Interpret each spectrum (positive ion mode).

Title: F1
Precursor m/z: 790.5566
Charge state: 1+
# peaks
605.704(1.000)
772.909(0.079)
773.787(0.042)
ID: Ion formula probably C42H81NO10P+. Some main peaks are unassigned, so the spectrum may be mixed. Observed at 80.4 min.

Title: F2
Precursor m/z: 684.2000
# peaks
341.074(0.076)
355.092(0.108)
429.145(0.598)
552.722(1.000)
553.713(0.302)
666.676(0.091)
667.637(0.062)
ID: Likely siloxane background ion. This scan alone may not settle the call. Observed at 80.5 min.

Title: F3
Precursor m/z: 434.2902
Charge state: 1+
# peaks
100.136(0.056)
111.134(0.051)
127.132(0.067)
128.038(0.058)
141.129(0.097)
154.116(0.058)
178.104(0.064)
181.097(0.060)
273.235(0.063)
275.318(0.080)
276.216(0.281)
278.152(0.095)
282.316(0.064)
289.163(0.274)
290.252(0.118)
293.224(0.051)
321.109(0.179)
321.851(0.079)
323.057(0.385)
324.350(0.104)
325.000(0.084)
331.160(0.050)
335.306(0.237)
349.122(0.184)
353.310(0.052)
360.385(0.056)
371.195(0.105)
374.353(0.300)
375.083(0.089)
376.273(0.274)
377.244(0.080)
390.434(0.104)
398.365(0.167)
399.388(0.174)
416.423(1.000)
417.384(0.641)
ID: Ion formula probably C25H40NO5+. Some main peaks are unassigned, so the spectrum may be mixed. Observed at 80.5 min.

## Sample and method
Organism: Homo sapiens
Mass spectrometer: LTQ Orbitrap Velos
Study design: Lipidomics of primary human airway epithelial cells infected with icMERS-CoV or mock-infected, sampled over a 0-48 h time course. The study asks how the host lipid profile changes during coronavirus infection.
Treatment: icMERS-CoV infection
Material: primary human airway epithelial cells
Time: 0 h
Method: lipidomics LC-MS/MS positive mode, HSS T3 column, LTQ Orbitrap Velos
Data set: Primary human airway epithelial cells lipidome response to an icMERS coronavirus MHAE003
